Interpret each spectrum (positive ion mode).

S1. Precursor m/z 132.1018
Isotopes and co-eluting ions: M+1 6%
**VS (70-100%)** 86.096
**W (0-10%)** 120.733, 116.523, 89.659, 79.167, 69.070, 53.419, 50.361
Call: [M+H]+ of C6H13NO2; a weak lead is Isoleucine, CCC(C)C(N)C(=O)O or something close to it. Likely class: Carboxylic acids and derivatives. Eluted at 251 s. CE 40.
Candidates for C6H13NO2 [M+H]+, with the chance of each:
- Isoleucine, CCC(C)C(N)C(=O)O 0.26
- Leucine, CC(C)CC(N)C(=O)O 0.09
- Norleucine, CCCCC(N)C(=O)O 0.03
- not listed 0.62
Peak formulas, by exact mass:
- 69.070 C5H9+ loss of CH5NO2
- 86.096 C5H12N+ loss of CH2O2

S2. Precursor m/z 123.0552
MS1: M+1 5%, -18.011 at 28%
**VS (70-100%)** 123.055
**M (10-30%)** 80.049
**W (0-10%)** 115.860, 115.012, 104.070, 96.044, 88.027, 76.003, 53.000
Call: Tentatively Nicotinamide, NC(=O)c1cccnc1 (C6H6N2O, [M+H]+). Eluted at 255 s. CE 40.
Candidates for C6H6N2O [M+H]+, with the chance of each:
- Nicotinamide, NC(=O)c1cccnc1 0.61
- Isonicotinamide, NC(=O)c1ccncc1 0.30
- not listed 0.09
Peak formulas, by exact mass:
- 80.049 C5H6N+ loss of HNCO
- 96.044 C5H6NO+ loss of HCN
- 123.055 precursor

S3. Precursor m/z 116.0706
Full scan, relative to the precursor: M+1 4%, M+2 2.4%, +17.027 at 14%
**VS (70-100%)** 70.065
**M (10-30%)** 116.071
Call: [M+H]+ of C5H9NO2, probably Proline, O=C(O)C1CCCN1. Likely class: Carboxylic acids and derivatives. A better scan would help confirm this. Eluted at 255 s. CE 40.
Candidates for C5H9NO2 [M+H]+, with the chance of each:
- Proline, O=C(O)C1CCCN1 0.86
- not listed 0.14
Peak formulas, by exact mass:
- 70.065 C4H8N+ pyrrolinium (proline/pyrrolidine immonium)
- 116.071 precursor

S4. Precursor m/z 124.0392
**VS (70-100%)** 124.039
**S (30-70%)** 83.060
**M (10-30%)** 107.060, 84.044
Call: Ion formula probably C6H6NO2+. The spectrum may be mixed. Eluted at 256 s. CE 40.

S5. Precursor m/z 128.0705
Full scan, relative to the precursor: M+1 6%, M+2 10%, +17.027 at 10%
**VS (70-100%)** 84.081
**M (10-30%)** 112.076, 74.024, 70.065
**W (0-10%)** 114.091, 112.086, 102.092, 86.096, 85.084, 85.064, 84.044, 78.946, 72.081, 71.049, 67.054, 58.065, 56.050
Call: Ion formula probably C6H10NO2+. Eluted at 258 s. CE 40.
Peak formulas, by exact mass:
- 56.050 C3H6N+ loss of C3H4O2
- 67.054 C5H7+ loss of CH3NO2
- 70.065 C4H8N+ loss of C2H2O2
- 71.049 C4H7O+ loss of C2H3NO
- 72.081 C4H10N+ loss of C2O2
- 74.024 C2H4NO2+ loss of C4H6
- 84.044 C4H6NO+ loss of C2H4O
- 84.081 C5H10N+ loss of CO2
- 85.064 C5H9O+ loss of HNCO

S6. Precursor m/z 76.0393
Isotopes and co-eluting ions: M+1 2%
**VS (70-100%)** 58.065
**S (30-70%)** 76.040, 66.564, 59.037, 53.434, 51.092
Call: Ion formula probably C2H6NO2+. A better scan would help confirm this. Much of the strong signal is not assigned to this ion. Eluted at 258 s. CE 40.

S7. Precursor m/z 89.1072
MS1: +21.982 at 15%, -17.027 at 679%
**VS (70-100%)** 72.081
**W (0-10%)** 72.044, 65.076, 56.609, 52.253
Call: C4H13N2+; most likely C4H12N2 as [M+H]+. No structure assigned. Likely class: Organonitrogen compounds. Eluted at 260 s. CE 40.
Candidates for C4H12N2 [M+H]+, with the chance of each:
- Putrescine, NCCCCN 0.11
- 1,1-Dimethylethylenediamine, CN(C)CCN 0.03
- not listed 0.86
Peak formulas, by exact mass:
- 72.081 C4H10N+ loss of NH3

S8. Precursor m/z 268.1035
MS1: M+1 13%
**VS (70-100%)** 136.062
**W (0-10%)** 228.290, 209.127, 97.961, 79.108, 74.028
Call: Ion formula probably C10H14N5O4+. Eluted at 262 s. CE 40.
Candidates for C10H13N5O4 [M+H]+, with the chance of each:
- 2-(hydroxymethyl)-5-(2-imino-1H-purin-9-yl)oxolane-3,4-diol, N=c1nc2c(c[nH]1)ncn2C1OC(CO)C(O)C1O 0.12
- Adenosine, Nc1ncnc2c1ncn2C1OC(CO)C(O)C1O 0.06
- not listed 0.82
Peak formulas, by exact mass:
- 136.062 C5H6N5+ loss of C5H8O4

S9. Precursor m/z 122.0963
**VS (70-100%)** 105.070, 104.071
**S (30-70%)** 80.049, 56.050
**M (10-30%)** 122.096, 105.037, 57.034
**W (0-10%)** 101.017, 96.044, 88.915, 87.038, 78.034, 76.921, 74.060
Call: The ion is C8H12N+. The spectrum may be mixed. Eluted at 262 s. CE 40.
Candidates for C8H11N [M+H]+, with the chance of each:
- Phenethylamine, NCCc1ccccc1 0.26
- not listed 0.74
Peak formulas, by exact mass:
- 56.050 C3H6N+ loss of C5H6
- 78.034 C5H4N+ loss of C3H8
- 80.049 C5H6N+ loss of C3H6
- 105.070 C8H9+ loss of NH3
- 122.096 precursor

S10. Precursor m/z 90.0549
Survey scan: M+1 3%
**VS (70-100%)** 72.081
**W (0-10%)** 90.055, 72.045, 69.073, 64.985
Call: Ion formula probably C3H8NO2+. Much of the strong signal is not assigned to this ion. Eluted at 265 s. CE 40.

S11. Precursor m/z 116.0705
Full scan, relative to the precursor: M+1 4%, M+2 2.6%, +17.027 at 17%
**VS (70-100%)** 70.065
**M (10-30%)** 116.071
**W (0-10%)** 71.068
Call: Likely Proline, O=C(O)C1CCCN1 or a close isomer (C5H9NO2, [M+H]+). Likely class: Carboxylic acids and derivatives. Eluted at 267 s. CE 40.
Candidates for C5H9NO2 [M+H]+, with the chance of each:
- Proline, O=C(O)C1CCCN1 0.49
- not listed 0.51
Peak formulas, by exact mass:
- 70.065 C4H8N+ loss of CH2O2
- 116.071 precursor

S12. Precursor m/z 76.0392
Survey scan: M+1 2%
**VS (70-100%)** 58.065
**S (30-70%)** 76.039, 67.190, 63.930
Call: Ion formula probably C2H6NO2+. A better scan would help confirm this. Much of the strong signal is not assigned to this ion. Eluted at 270 s. CE 40.

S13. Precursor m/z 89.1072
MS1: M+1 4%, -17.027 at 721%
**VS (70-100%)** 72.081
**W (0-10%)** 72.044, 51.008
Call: C4H13N2+; most likely C4H12N2 as [M+H]+. No structure assigned. Likely class: Organonitrogen compounds. Eluted at 274 s. CE 40.
Candidates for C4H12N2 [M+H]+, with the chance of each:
- Putrescine, NCCCCN 0.36
- 1,1-Dimethylethylenediamine, CN(C)CCN 0.05
- not listed 0.59
Peak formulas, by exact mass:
- 72.081 C4H10N+ loss of NH3

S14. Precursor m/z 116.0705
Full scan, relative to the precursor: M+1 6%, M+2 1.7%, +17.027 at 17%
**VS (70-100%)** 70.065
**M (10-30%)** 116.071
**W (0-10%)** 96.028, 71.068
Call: C5H10NO2+; most likely C5H9NO2 as [M+H]+. No structure assigned. Likely class: Carboxylic acids and derivatives. Eluted at 279 s. CE 40.
Candidates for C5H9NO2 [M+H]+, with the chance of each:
- Proline, O=C(O)C1CCCN1 0.36
- Allylglycine, C=CCC(N)C(=O)O 0.03
- not listed 0.61
Peak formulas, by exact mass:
- 70.065 C4H8N+ loss of CH2O2
- 116.071 precursor

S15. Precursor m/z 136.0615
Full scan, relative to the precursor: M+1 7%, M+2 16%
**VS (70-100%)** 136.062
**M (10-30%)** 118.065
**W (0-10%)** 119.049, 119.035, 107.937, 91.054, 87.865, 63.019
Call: The ion is C5H6N5+. Eluted at 279 s. CE 40.

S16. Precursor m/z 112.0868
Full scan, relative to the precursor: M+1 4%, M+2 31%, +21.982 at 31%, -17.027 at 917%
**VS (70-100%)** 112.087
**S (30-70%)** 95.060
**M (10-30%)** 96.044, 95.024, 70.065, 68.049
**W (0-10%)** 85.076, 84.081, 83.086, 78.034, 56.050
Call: C5H10N3+; most likely C5H9N3 as [M+H]+. No structure assigned. Eluted at 281 s. CE 40.
Candidates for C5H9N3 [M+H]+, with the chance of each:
- Histamine, NCCc1c[nH]cn1 0.24
- 2,5-dihydropyrrole-1-carboximidamide, N=C(N)N1CC=CC1 0.13
- not listed 0.63
Peak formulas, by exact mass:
- 56.050 C3H6N+ loss of C2H4N2
- 68.049 C4H6N+ loss of CH4N2
- 70.065 C4H8N+ loss of CH2N2
- 85.076 C4H9N2+ loss of HCN
- 95.060 C5H7N2+ loss of NH3
- 112.087 precursor

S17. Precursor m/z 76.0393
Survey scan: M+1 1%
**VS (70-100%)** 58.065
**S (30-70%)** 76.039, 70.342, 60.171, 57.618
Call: Ion formula probably C2H6NO2+. A better scan would help confirm this. Much of the strong signal is not assigned to this ion. Eluted at 282 s. CE 40.

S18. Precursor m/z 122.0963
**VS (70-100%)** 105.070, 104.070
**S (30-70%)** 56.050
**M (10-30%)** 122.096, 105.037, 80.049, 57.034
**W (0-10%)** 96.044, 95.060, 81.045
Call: The ion is C8H12N+. The spectrum may be mixed. Eluted at 284 s. CE 40.
Candidates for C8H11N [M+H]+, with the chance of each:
- Phenethylamine, NCCc1ccccc1 0.26
- not listed 0.74
Peak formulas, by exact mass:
- 56.050 C3H6N+ loss of C5H6
- 80.049 C5H6N+ loss of C3H6
- 105.070 C8H9+ loss of NH3
- 122.096 precursor

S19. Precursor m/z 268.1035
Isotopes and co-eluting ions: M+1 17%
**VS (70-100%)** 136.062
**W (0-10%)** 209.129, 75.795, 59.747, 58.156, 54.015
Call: The ion is C10H14N5O4+. Eluted at 286 s. CE 40.
Candidates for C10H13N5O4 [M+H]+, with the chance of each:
- Adenosine, Nc1ncnc2c1ncn2C1OC(CO)C(O)C1O 0.30
- 2-(hydroxymethyl)-5-(2-imino-1H-purin-9-yl)oxolane-3,4-diol, N=c1nc2c(c[nH]1)ncn2C1OC(CO)C(O)C1O 0.05
- not listed 0.65
Peak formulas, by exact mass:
- 136.062 C5H6N5+ loss of C5H8O4

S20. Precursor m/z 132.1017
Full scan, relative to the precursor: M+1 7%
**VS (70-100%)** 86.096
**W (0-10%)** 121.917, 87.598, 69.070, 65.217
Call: C6H14NO2+; most likely C6H13NO2 as [M+H]+. No structure assigned. Likely class: Carboxylic acids and derivatives. Eluted at 288 s. CE 40.
Candidates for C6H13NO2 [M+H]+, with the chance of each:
- Leucine, CC(C)CC(N)C(=O)O 0.36
- Isoleucine, CCC(C)C(N)C(=O)O 0.09
- Norleucine, CCCCC(N)C(=O)O 0.03
- not listed 0.52
Peak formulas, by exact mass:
- 69.070 C5H9+ loss of CH5NO2
- 86.096 C5H12N+ loss of CH2O2

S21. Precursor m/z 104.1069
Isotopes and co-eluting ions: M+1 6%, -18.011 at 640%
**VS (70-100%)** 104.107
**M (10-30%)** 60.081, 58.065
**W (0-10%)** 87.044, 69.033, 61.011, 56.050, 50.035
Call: [M]+ of C5H14NO; a weak lead is Choline, C[N+](C)(C)CCO or something close to it. Likely class: Organonitrogen compounds. Eluted at 288 s. CE 40.
Candidates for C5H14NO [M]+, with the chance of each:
- Choline, C[N+](C)(C)CCO 0.45
- not listed 0.55
Peak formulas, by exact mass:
- 56.050 C3H6N+ loss of C2H8O
- 58.065 C3H8N+ loss of C2H6O
- 60.081 C3H10N+ loss of C2H4O
- 104.107 precursor

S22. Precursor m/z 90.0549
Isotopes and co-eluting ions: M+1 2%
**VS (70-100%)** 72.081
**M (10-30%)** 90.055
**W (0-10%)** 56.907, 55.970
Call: Ion formula probably C3H8NO2+. Much of the strong signal is not assigned to this ion. Eluted at 302 s. CE 40.

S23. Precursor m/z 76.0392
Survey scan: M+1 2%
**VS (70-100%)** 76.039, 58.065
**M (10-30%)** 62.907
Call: The ion is C2H6NO2+. A better scan would help confirm this. Much of the strong signal is not assigned to this ion. Eluted at 307 s. CE 40.

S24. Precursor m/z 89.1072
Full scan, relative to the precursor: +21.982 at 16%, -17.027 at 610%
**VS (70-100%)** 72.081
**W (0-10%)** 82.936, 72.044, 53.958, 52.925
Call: C4H13N2+; most likely C4H12N2 as [M+H]+. No structure assigned. Likely class: Organonitrogen compounds. Eluted at 307 s. CE 40.
Candidates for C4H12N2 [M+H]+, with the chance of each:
- Putrescine, NCCCCN 0.16
- N-Ethylethylenediamine, CCNCCN 0.05
- 3-aminopropyl(methanidyl)azanium, [CH2-][NH2+]CCCN 0.05
- 1,1-Dimethylethylenediamine, CN(C)CCN 0.04
- not listed 0.70
Peak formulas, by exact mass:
- 72.081 C4H10N+ loss of NH3

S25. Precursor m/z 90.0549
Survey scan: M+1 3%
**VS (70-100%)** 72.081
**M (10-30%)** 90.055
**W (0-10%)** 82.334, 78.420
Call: The ion is C3H8NO2+. A better scan would help confirm this. Much of the strong signal is not assigned to this ion. Eluted at 314 s. CE 40.

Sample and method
Source: Mus musculus
Mass spectrometer: Thermo Q Exactive Orbitrap
Run details: material: T cells; extract: 80% methanol; chromatography: HILIC; XBridge Amide (100 x 4.6mm,3.5um)
